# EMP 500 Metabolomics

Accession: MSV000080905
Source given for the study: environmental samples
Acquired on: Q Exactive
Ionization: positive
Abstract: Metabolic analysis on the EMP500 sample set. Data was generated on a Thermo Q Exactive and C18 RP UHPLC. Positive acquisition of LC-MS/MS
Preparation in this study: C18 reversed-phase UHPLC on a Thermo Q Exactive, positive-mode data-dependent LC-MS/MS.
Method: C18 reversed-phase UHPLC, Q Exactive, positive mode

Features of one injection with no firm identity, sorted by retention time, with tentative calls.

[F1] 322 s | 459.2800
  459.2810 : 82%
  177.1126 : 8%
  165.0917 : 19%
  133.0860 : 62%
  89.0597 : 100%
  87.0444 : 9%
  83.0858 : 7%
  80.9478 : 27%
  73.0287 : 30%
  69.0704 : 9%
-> Tentatively decaethylene glycol, OCCOCCOCCOCCOCCOCCOCCOCCOCCOCCO (C20H42O11, [M+H]+).
Structure candidates for C20H42O11 [M+H]+, most likely first: decaethylene glycol, OCCOCCOCCOCCOCCOCCOCCOCCOCCOCCO (0.63); none of these (0.37)
Peak formulas, by exact mass: m/z 69.0704 C5H9+; m/z 73.0287 C3H5O2+; m/z 83.0858 C6H11+; m/z 87.0444 C4H7O2+; m/z 89.0597 C4H9O2+; m/z 133.0860 C6H13O3+; m/z 165.0917 C10H13O2+; m/z 177.1126 C8H17O4+; m/z 459.2810 C20H43O11+ precursor

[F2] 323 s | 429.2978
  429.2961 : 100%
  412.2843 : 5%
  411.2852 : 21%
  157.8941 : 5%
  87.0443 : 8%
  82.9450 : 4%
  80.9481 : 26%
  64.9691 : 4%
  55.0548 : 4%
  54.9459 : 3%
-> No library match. Formula: undetermined. Fragments with one fitting formula: 87.0443 C4H7O2+, 55.0548 C4H7+.

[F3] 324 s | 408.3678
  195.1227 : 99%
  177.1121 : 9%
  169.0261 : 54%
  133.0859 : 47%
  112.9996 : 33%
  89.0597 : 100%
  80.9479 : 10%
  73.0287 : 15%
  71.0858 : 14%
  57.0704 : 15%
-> Tentative composition C22H50NO5+. Class: Organooxygen compounds.
Structure candidates for C22H46O5 [M+NH4]+, most likely first: 2-[2-[2-(2-tetradecoxyethoxy)ethoxy]ethoxy]ethanol, CCCCCCCCCCCCCCOCCOCCOCCOCCO (0.28); CCCCCCCCCCCCC(C)OCCOCCOCCOCCO (in silico) (0.03); none of these (0.69)
Peak formulas, by exact mass: m/z 57.0704 C4H9+; m/z 71.0858 C5H11+; m/z 73.0287 C3H5O2+; m/z 195.1227 C8H19O5+

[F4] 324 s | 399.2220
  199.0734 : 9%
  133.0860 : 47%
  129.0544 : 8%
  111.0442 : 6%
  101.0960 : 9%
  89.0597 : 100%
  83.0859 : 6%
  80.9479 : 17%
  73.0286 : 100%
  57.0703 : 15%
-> Likely formula C17H34O10 ([M+H]+, ion C17H35O10+).
Structure candidates for C17H34O10 [M+H]+, most likely first: O=COCCOCCOCCOCCOCCOCCOCCOCCO (in silico) (0.17); O=C(O)CCOCCOCCOCCOCCOCCOCCOCCO (0.15); none of these (0.68)
Peak formulas, by exact mass: m/z 57.0703 C4H9+; m/z 73.0286 C3H5O2+; m/z 83.0859 C6H11+; m/z 89.0597 C4H9O2+; m/z 101.0960 C6H13O+; m/z 111.0442 C6H7O2+; m/z 129.0544 C6H9O3+; m/z 133.0860 C6H13O3+

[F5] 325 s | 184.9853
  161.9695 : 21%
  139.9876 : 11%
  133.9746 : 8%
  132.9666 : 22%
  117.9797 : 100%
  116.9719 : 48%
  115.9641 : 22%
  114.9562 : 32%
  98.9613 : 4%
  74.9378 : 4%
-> Likely inorganic or metal-containing ion.

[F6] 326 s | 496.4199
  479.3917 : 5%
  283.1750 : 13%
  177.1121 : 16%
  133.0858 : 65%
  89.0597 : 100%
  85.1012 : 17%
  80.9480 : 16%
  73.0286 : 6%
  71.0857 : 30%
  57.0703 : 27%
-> Tentatively 3,6,9,12,15,18-Hexaoxadotriacontan-1-ol, CCCCCCCCCCCCCCOCCOCCOCCOCCOCCOCCO or a related isomer (C26H54O7, [M+NH4]+). Class: Organooxygen compounds.
Structure candidates for C26H54O7 [M+NH4]+, most likely first: 3,6,9,12,15,18-Hexaoxadotriacontan-1-ol, CCCCCCCCCCCCCCOCCOCCOCCOCCOCCOCCO (0.58); none of these (0.42)
Peak formulas, by exact mass: m/z 57.0703 C4H9+; m/z 71.0857 C5H11+; m/z 73.0286 C3H5O2+; m/z 85.1012 C6H13+; m/z 283.1750 C12H27O7+; m/z 479.3917 C26H55O7+ loss of NH3

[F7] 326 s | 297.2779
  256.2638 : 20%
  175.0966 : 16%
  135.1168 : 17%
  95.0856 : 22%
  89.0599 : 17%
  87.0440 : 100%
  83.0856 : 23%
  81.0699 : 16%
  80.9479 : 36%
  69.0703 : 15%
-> Likely formula C19H36O2 ([M+H]+, ion C19H37O2+).
Peak formulas, by exact mass: m/z 69.0703 C5H9+; m/z 81.0699 C6H9+; m/z 83.0856 C6H11+; m/z 87.0440 C4H7O2+; m/z 95.0856 C7H11+; m/z 135.1168 C10H15+ loss of C9H22O2

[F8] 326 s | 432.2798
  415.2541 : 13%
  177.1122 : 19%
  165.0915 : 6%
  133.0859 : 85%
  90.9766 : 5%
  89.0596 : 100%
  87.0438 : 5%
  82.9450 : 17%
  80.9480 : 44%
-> Likely Nonaethylene glycol, OCCOCCOCCOCCOCCOCCOCCOCCOCCO (C18H38O10, [M+NH4]+).
Structure candidates for C18H38O10 [M+NH4]+, most likely first: Nonaethylene glycol, OCCOCCOCCOCCOCCOCCOCCOCCOCCO (0.85); none of these (0.15)
Peak formulas, by exact mass: m/z 87.0438 C4H7O2+; m/z 89.0596 C4H9O2+ from *CCOCCO; m/z 133.0859 C6H13O3+ from *CCOCCOCCO; m/z 165.0915 C10H13O2+; m/z 177.1122 C8H17O4+ from *CCOCCOCCOCCO; m/z 415.2541 C18H39O10+ loss of NH3
